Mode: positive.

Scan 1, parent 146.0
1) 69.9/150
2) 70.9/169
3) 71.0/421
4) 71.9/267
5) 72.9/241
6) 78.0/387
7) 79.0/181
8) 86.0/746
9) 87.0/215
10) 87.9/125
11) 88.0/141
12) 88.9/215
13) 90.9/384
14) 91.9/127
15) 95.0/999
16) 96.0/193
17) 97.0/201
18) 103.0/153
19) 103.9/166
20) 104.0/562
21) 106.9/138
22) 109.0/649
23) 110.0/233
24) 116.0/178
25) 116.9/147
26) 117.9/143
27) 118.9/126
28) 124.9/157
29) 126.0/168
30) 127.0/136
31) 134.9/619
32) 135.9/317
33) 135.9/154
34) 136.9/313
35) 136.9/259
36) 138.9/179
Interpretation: Reads as inorganic or metal-containing ion. A better scan would help confirm this. Elutes at 139 s.

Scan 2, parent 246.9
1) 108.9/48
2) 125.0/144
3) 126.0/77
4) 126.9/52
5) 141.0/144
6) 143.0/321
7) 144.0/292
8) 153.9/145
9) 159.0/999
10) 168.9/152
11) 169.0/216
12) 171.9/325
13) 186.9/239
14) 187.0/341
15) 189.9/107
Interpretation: Reads as inorganic or metal-containing ion. A better scan would help confirm this. Elutes at 144 s.

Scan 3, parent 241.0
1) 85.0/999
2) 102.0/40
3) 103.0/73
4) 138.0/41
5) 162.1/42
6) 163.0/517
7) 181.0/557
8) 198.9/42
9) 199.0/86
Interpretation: Reads as inorganic or metal-containing ion. Elutes at 149 s.

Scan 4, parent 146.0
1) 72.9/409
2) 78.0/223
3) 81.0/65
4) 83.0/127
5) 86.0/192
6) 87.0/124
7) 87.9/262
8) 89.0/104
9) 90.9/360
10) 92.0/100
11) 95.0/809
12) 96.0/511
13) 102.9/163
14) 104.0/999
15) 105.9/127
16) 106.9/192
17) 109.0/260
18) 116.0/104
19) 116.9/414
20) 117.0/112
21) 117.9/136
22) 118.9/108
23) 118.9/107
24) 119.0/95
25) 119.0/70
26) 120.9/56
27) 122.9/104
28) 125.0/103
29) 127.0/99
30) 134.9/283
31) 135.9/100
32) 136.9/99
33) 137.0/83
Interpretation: Reads as inorganic or metal-containing ion. A better scan would help confirm this. Elutes at 154 s.

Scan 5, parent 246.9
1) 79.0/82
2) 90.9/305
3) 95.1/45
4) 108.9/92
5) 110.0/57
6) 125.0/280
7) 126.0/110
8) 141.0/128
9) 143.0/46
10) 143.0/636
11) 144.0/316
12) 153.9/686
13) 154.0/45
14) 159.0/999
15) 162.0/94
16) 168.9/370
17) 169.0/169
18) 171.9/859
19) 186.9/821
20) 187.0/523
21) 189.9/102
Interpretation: Reads as inorganic or metal-containing ion. A better scan would help confirm this. Elutes at 155 s.

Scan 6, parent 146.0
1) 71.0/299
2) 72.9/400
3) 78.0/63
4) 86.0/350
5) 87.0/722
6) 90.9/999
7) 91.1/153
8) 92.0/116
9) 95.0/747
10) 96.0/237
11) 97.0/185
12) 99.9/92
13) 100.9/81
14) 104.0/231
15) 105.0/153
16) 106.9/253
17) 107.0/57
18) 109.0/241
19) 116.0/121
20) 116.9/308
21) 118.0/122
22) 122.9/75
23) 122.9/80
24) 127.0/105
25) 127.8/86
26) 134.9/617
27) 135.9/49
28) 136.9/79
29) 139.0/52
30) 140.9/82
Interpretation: Reads as inorganic or metal-containing ion. A better scan would help confirm this. Elutes at 156 s.

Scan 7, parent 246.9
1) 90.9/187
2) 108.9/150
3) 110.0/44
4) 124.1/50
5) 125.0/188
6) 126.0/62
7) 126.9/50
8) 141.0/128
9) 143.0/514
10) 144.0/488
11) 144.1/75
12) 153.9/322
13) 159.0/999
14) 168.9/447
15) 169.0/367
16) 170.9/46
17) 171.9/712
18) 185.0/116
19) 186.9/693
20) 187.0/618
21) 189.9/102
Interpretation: Reads as inorganic or metal-containing ion. A better scan would help confirm this. Elutes at 159 s.

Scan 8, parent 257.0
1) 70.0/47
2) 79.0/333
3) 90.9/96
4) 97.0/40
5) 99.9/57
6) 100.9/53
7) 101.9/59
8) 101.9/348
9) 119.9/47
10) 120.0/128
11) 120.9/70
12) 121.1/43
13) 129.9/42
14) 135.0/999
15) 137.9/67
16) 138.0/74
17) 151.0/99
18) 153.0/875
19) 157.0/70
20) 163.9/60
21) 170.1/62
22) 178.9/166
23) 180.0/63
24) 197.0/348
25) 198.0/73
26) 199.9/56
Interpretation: Reads as inorganic or metal-containing ion. Elutes at 159 s.

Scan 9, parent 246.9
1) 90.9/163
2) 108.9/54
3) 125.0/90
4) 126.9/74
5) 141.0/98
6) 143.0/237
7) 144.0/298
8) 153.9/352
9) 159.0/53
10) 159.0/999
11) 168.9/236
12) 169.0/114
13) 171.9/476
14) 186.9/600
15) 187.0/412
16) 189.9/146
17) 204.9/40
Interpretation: Reads as inorganic or metal-containing ion. A better scan would help confirm this. Elutes at 161 s.

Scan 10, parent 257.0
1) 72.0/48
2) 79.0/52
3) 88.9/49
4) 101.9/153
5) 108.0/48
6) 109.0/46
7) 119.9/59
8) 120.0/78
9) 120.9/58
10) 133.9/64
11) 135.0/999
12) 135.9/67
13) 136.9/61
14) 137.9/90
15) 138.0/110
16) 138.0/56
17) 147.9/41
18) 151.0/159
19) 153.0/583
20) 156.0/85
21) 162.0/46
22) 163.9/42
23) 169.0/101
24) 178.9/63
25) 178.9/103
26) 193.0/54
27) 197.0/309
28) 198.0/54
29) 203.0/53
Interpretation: Reads as inorganic or metal-containing ion. A better scan would help confirm this. Elutes at 161 s.

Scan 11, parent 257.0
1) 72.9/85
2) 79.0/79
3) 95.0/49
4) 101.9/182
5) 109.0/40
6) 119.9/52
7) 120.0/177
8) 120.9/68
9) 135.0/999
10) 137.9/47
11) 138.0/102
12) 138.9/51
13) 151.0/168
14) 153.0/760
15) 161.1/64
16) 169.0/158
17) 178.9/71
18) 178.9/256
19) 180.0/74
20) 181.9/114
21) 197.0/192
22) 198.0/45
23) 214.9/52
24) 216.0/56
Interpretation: Reads as inorganic or metal-containing ion. Elutes at 163 s.

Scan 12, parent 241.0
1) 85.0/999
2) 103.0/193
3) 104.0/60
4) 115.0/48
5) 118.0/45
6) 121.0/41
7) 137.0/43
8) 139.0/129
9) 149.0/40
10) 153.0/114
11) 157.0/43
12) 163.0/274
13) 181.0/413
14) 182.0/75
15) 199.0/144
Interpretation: Reads as inorganic or metal-containing ion. Elutes at 164 s.

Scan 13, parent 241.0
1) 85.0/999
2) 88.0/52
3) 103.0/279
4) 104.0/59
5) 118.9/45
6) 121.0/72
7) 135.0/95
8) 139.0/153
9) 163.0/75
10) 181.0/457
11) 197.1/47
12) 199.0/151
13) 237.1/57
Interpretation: Reads as inorganic or metal-containing ion. Elutes at 167 s.

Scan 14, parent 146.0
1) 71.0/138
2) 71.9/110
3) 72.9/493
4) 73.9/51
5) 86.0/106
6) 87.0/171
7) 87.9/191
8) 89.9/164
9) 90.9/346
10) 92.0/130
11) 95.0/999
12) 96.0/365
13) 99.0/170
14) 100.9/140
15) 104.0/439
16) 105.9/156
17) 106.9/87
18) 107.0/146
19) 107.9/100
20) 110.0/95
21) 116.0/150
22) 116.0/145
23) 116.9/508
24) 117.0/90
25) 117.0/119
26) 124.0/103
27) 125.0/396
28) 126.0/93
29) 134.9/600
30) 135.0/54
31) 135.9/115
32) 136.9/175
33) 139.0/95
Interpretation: Reads as inorganic or metal-containing ion. A better scan would help confirm this. Elutes at 168 s.

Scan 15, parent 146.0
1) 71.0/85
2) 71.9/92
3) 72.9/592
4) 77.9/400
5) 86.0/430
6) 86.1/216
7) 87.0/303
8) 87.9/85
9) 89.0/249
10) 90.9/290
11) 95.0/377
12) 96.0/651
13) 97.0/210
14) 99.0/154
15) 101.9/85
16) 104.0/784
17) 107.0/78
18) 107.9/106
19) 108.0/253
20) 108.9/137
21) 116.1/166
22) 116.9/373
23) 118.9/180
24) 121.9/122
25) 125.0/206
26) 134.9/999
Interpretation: Reads as inorganic or metal-containing ion. A better scan would help confirm this. Elutes at 170 s.

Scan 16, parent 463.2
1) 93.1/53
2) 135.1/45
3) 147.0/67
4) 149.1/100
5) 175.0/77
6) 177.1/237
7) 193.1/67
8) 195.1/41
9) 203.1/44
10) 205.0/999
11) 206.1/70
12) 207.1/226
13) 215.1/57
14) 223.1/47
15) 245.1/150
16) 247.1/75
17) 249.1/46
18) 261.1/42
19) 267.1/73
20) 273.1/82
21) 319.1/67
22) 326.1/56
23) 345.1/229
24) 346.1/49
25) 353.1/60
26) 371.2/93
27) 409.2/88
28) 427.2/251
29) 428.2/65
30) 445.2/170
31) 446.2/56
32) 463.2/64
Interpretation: Best ion formula, uncertain: C25H35O8+. Elutes at 173 s.

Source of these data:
Instrument: Maxis II HD Bruker q-TOF
Preparation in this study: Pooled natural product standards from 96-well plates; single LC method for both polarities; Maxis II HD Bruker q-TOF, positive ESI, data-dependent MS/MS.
Run type: standard
Title: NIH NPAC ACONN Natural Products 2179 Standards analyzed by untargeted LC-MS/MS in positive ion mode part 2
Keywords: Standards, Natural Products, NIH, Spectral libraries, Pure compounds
